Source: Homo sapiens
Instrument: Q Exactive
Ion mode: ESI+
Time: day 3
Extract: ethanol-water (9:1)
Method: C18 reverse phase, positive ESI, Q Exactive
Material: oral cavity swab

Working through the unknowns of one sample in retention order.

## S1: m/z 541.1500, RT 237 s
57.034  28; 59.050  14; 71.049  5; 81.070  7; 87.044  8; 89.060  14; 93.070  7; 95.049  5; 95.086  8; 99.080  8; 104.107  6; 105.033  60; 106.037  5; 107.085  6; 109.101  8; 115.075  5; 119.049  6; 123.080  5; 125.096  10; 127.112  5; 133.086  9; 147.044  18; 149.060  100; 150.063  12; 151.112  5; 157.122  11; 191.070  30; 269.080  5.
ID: By mass alone: 157.122 C9H17O2+, 151.112 C10H15O+, 133.086 C6H13O3+, 127.112 C8H15O+, 125.096 C8H13O+, 115.075 C6H11O2+, 109.101 C8H13+, 107.085 C8H11+, 104.107 C5H14NO+, 99.080 C6H11O+, 95.086 C7H11+, 93.070 C7H9+, 89.060 C4H9O2+, 87.044 C4H7O2+, 81.070 C6H9+, 71.049 C4H7O+, 59.050 C3H7O+, 57.034 C3H5O+. Ranked ion formulas (unconfirmed): C19H29N2O16+ (100% of fragment height). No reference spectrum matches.

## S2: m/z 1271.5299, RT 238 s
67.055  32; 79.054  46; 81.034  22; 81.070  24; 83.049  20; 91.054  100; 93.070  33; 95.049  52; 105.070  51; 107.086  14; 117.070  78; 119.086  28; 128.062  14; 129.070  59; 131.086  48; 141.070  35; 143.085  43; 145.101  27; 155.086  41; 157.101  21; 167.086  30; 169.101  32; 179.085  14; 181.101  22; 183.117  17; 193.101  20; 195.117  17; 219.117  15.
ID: By mass alone: 169.101 C13H13+, 157.101 C12H13+, 155.086 C12H11+, 145.101 C11H13+, 143.085 C11H11+, 141.070 C11H9+, 131.086 C10H11+, 129.070 C10H9+, 119.086 C9H11+, 117.070 C9H9+, 107.086 C8H11+, 105.070 C8H9+, 95.049 C6H7O+, 93.070 C7H9+, 91.054 C7H7+, 83.049 C5H7O+, 81.070 C6H9+, 81.034 C5H5O+, 79.054 C6H7+, 67.055 C5H7+. No confident formula. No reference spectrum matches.

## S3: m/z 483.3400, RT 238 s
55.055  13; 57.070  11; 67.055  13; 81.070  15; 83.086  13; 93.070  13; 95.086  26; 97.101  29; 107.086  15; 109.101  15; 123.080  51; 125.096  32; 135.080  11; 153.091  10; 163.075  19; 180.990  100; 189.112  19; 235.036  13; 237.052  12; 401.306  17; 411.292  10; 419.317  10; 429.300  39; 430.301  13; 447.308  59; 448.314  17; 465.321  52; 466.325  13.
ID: By mass alone: 135.080 C9H11O+, 125.096 C8H13O+, 123.080 C8H11O+, 109.101 C8H13+, 107.086 C8H11+, 97.101 C7H13+, 95.086 C7H11+, 93.070 C7H9+, 83.086 C6H11+, 81.070 C6H9+, 67.055 C5H7+, 57.070 C4H9+, 55.055 C4H7+. No confident formula. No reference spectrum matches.

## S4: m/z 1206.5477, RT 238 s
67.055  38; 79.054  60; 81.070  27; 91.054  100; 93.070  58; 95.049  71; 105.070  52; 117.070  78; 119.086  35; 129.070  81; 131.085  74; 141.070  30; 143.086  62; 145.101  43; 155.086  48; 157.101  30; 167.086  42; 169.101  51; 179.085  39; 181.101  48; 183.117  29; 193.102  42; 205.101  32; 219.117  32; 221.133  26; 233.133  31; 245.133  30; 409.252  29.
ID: By mass alone: 169.101 C13H13+, 157.101 C12H13+, 155.086 C12H11+, 145.101 C11H13+, 143.086 C11H11+, 141.070 C11H9+, 131.085 C10H11+, 129.070 C10H9+, 119.086 C9H11+, 117.070 C9H9+, 105.070 C8H9+, 95.049 C6H7O+, 93.070 C7H9+, 91.054 C7H7+, 81.070 C6H9+, 79.054 C6H7+, 67.055 C5H7+. No confident formula. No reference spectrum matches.

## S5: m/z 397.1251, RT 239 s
57.070  10 C4H9+; 71.086  9 C5H11+; 81.070  9 C6H9+; 85.101  8 C6H13+; 89.060  12 C4H9O2+; 95.085  17 C7H11+; 99.080  8 C6H11O+; 105.033  70 C7H5O+; 107.085  7 C8H11+; 109.102  9 C8H13+; 121.101  9 C9H13+; 125.096  8 C8H13O+; 133.101  7 C10H13+; 149.060  25 C9H9O2+; 150.063  15; 163.075  78 C10H11O2+; 164.078  8; 199.132  10; 209.117  37 C12H17O3+; 231.063  80 C11H12NaO4+; 232.065  11; 245.078  89 C12H14NaO4+; 246.082  11; 277.104  100 C13H18NaO5+; 278.108  14; 363.252  10; 379.310  12; 397.124  11 C20H22NaO7+ (precursor).
ID: Tentative composition C20H22NaO7+. A better scan would help confirm this. Estimated probability 0.71.

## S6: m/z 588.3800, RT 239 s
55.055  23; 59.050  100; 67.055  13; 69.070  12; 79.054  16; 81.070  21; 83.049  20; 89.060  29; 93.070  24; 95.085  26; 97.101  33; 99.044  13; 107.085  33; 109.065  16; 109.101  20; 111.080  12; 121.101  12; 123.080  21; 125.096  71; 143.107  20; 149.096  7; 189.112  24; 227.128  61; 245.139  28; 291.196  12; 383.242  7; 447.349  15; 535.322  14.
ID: By mass alone: 149.096 C10H13O+, 143.107 C8H15O2+, 125.096 C8H13O+, 123.080 C8H11O+, 121.101 C9H13+, 111.080 C7H11O+, 109.101 C8H13+, 109.065 C7H9O+, 107.085 C8H11+, 97.101 C7H13+, 95.085 C7H11+, 93.070 C7H9+, 89.060 C4H9O2+, 83.049 C5H7O+, 81.070 C6H9+, 79.054 C6H7+, 69.070 C5H9+, 67.055 C5H7+, 59.050 C3H7O+, 55.055 C4H7+. Ranked ion formulas (unconfirmed): C34H55NO5P+ (100% of fragment height). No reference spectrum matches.

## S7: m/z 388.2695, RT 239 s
55.055  14 C4H7+; 57.070  18 C4H9+; 59.050  64 C3H7O+; 67.055  17 C5H7+; 74.097  38; 81.070  44 C6H9+; 83.086  19 C6H11+; 89.060  26 C4H9O2+; 93.070  62 C7H9+; 95.049  15 C6H7O+; 95.085  31 C7H11+; 99.080  17 C6H11O+; 101.023  32 C4H5O3+; 105.034  32 C7H5O+; 107.085  21 C8H11+; 111.080  21 C7H11O+; 121.101  16 C9H13+; 123.080  14 C8H11O+; 125.096  16 C8H13O+; 133.086  14 C6H13O3+; 149.060  100 C9H9O2+; 163.075  58 C10H11O2+; 167.107  15 C10H15O2+; 195.065  25 C10H11O4+; 209.117  31 C12H17O3+; 223.060  21; 233.078  58; 353.233  26 C20H33O5+ (H2O + NH3 lost).
ID: Tentative composition C20H38NO6+. Estimated probability 0.65.

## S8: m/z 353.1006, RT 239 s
123.080  2; 140.994  7; 197.057  4; 233.078  100 C11H14NaO4+; 234.082  13; 353.100  10 C18H18NaO6+ (precursor).
ID: Tentative composition C18H18NaO6+. Estimated probability 0.65.

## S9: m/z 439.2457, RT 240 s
55.055  8 C4H7+; 57.070  4; 59.050  8 C3H7O+; 71.086  3; 85.101  2; 89.060  5 C4H9O2+; 93.070  2; 133.086  3; 134.984  3; 149.060  5 C9H9O2+; 152.995  14 C3H6O5P+; 162.979  15 C4H4O5P+; 180.990  100 C4H6O6P+; 181.993  3; 199.000  5 C4H8O7P+; 235.036  14 C8H12O6P+; 237.052  11 C8H14O6P+; 255.063  4; 291.098  3; 293.113  2; 309.109  3; 311.125  6 C12H24O7P+.
ID: C20H40O8P+; most likely C20H39O8P as [M+H]+. No structure assigned. Estimated probability 0.78.
Possible structures for C20H39O8P [M+H]+ (probability): 12% CCCCOC(=O)C(CC(=O)OCCCCO)P(=O)(OCCCC)OCCCC (in silico); 3% CCCCOC(=O)C(CC(=O)OCC(O)CC)P(=O)(OCCCC)OCCCC (in silico); 85% none of these

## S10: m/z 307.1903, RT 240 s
57.070  14 C4H9+; 67.055  8 C5H7+; 71.086  34 C5H11+; 79.054  9 C6H7+; 81.070  17 C6H9+; 85.101  14 C6H13+; 89.060  18; 95.086  16 C7H11+; 99.080  16 C6H11O+; 101.023  8 C4H5O3+; 105.034  8 C7H5O+; 105.070  17 C8H9+; 107.086  12 C8H11+; 123.080  54 C8H11O+; 125.096  9 C8H13O+; 127.075  8 C7H11O2+; 141.091  10 C8H13O2+; 151.075  24 C9H11O2+; 151.096  17 C6H15O4+; 163.075  14 C10H11O2+; 164.107  27; 165.091  17 C10H13O2+; 187.096  7 C9H15O4+; 191.107  9 C12H15O2+; 192.138  100; 289.179  16 C18H25O3+ (H2O lost); 290.211  54; 307.188  19 C18H27O4+ (precursor).
ID: Ion formula C18H27O4+; adduct and structure open. A better scan would help confirm this. Estimated probability 0.97.

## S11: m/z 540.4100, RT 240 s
57.034  100 C3H5O+; 59.050  32 C3H7O+; 81.070  12 C6H9+; 83.085  4; 87.044  5 C4H7O2+; 89.060  5 C4H9O2+; 93.070  4 C7H9+; 95.085  4 C7H11+; 97.065  5 C6H9O+; 97.101  4; 99.080  23 C6H11O+; 101.096  7 C6H13O+; 105.033  8 C7H5O+; 107.085  5 C8H11+; 109.101  7 C8H13+; 115.075  17 C6H11O2+; 117.091  9 C6H13O2+; 121.101  4; 125.096  8 C8H13O+; 127.112  4 C8H15O+; 133.085  5 C6H13O3+; 143.106  4 C8H15O2+; 149.060  19 C9H9O2+; 157.122  52 C9H17O2+; 158.126  4; 175.133  4; 421.147  10; 447.346  6.
ID: C27H58NO9+; most likely C27H54O9 as [M+NH4]+. No structure assigned. Class: Organooxygen compounds. A better scan would help confirm this. Estimated probability 0.83.
Possible structures for C27H54O9 [M+NH4]+ (probability): 16% C=CCOCC(C)OCC(C)OCC(C)OCC(C)OCC(C)OCC(C)OCC(C)OCC(C)O (in silico); 84% none of these

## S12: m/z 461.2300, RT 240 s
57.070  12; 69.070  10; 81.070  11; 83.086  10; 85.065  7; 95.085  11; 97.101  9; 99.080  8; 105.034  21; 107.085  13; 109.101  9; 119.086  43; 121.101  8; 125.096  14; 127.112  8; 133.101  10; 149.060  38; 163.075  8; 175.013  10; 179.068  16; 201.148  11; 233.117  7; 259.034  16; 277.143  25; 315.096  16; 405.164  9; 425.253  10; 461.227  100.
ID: Losses from the precursor: HCl to 425.253. By mass alone: 133.101 C10H13+, 127.112 C8H15O+, 125.096 C8H13O+, 121.101 C9H13+, 119.086 C9H11+, 109.101 C8H13+, 107.085 C8H11+, 99.080 C6H11O+, 97.101 C7H13+, 95.085 C7H11+, 85.065 C5H9O+, 83.086 C6H11+, 81.070 C6H9+, 69.070 C5H9+, 57.070 C4H9+. No confident formula. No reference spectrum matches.

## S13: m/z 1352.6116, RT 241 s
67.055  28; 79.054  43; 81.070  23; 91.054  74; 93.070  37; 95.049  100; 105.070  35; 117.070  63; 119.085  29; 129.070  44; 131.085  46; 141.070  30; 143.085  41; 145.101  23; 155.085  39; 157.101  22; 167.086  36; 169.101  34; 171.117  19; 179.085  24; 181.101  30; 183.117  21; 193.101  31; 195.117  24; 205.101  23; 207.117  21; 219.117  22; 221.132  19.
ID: By mass alone: 171.117 C13H15+, 169.101 C13H13+, 157.101 C12H13+, 155.085 C12H11+, 145.101 C11H13+, 143.085 C11H11+, 141.070 C11H9+, 131.085 C10H11+, 129.070 C10H9+, 119.085 C9H11+, 117.070 C9H9+, 105.070 C8H9+, 95.049 C6H7O+, 93.070 C7H9+, 91.054 C7H7+, 81.070 C6H9+, 79.054 C6H7+, 67.055 C5H7+. No confident formula. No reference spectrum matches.

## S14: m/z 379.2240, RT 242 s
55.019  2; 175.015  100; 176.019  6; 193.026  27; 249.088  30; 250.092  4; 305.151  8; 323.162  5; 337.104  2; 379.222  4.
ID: Ranked ion formulas (unconfirmed): C18H36O6P+ (72% of fragment height). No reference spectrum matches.

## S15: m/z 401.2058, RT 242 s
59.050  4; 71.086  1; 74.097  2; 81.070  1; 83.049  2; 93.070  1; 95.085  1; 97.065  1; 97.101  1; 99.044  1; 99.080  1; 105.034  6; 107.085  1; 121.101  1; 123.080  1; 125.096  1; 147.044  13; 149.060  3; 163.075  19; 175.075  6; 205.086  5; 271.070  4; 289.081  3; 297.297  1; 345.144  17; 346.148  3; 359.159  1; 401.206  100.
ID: Losses from the precursor: C4H8 to 345.144. By mass alone: 125.096 C8H13O+, 121.101 C9H13+, 107.085 C8H11+, 99.080 C6H11O+, 97.101 C7H13+, 97.065 C6H9O+, 95.085 C7H11+, 93.070 C7H9+, 83.049 C5H7O+, 81.070 C6H9+, 74.097 C4H12N+, 71.086 C5H11+, 59.050 C3H7O+. Ranked ion formulas (unconfirmed): C22H29N2O5+ (96% of fragment height). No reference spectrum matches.
